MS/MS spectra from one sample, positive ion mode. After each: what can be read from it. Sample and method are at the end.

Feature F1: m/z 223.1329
m/z 135.0434 I 100 (C8H7O2+ (C5H12O lost))
m/z 223.1331 I 37 (C13H19O3+ precursor)
m/z 167.0690 I 31 (C9H11O3+ (C4H8 lost))
m/z 153.0535 I 26 (C8H9O3+ (C5H10 lost))
m/z 123.0438 I 18 (C7H7O2+ (C6H12O lost))
m/z 121.0278 I 10 (C7H5O2+ (C6H14O lost))
m/z 136.0477 I 7
m/z 93.0324 I 6 (C6H5O+ (C7H14O2 lost))
m/z 137.0528 I 4
m/z 165.1265 I 4 (C11H17O+ (C2H2O2 lost))
m/z 154.0616 I 4
m/z 191.1062 I 4 (C12H15O2+ (CH4O lost))
m/z 193.1237 I 4
m/z 125.0583 I 3
-> Ion formula probably C13H19O3+. This spectrum alone may not be enough to confirm it. Observed at 6.2 min.

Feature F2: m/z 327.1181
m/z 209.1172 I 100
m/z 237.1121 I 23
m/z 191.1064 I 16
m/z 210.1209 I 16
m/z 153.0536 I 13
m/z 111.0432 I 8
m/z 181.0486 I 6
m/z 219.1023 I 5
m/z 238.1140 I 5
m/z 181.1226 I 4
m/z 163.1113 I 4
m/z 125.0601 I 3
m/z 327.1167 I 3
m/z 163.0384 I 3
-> Formula candidates: C14H19N2O7+ (59% of fragment height). Observed at 6.3 min.

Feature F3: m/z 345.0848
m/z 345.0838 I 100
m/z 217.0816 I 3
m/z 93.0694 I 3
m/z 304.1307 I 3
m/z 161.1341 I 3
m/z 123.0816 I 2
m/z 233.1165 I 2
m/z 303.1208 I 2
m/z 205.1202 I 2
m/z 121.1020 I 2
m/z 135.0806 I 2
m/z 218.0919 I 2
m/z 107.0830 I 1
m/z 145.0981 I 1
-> Ion formula C18H14N2NaO4+; adduct and structure open. This ion alone may not settle the call. Observed at 4.9 min.

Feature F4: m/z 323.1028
m/z 263.0814 I 100 (C16H11N2O2+ (C2H4O2 lost))
m/z 264.0838 I 16
m/z 206.0837 I 13 (C14H10N2+•)
m/z 281.0916 I 8 (C16H13N2O3+ (C2H2O lost))
m/z 207.0901 I 7
m/z 235.0869 I 5 (C15H11N2O+ (C3H4O3 lost))
m/z 291.0767 I 4 (C17H11N2O3+ (CH4O lost))
m/z 205.0751 I 4
m/z 309.0869 I 4
m/z 221.0721 I 3
m/z 180.0797 I 3
m/z 234.0788 I 3
m/z 232.0635 I 2
m/z 282.0958 I 2
-> [M+H]+ of C18H14N2O4; best candidate, uncertain: COC(=O)c1cc2c([nH]c3ccccc32)c(-c2ccc(CO)o2)n1. Observed at 4.9 min.
Structure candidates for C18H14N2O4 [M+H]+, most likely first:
COC(=O)c1cc2c([nH]c3ccccc32)c(-c2ccc(CO)o2)n1: 0.63
not listed: 0.37

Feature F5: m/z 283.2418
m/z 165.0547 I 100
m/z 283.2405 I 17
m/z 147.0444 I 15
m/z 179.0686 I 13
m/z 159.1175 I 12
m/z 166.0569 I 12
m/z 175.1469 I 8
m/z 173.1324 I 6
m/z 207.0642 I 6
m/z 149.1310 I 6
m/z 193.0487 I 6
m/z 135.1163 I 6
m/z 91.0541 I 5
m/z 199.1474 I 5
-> Ion formula C21H31+; adduct and structure open. This scan alone may not settle the call. Some main peaks are unassigned, so the spectrum may be mixed. Observed at 5.2 min.

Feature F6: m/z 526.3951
m/z 227.2009 I 100 (C14H27O2+)
m/z 228.2046 I 22
m/z 89.0596 I 6 (C4H9O2+)
m/z 133.0874 I 5
-> [M+NH4]+ of C26H52O9; a weak lead is CCCCCCCCCCCC(=O)OCCOCCOCCOCCOCCOCCOCCO or something close to it. Observed at 7.0 min.
Structure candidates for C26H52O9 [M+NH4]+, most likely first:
CCCCCCCCCCCC(=O)OCCOCCOCCOCCOCCOCCOCCO: 0.68
not listed: 0.32

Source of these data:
Sample origin: Homo sapiens
Instrument: maXis
Clinical group: pregnant
Treatment: before probiotic supplement
Material: urine
Method: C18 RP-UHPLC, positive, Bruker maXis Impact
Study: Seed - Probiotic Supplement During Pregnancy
Tags: vaginal swabs, rectal swabs, urine, probiotic, pregnant
MassIVE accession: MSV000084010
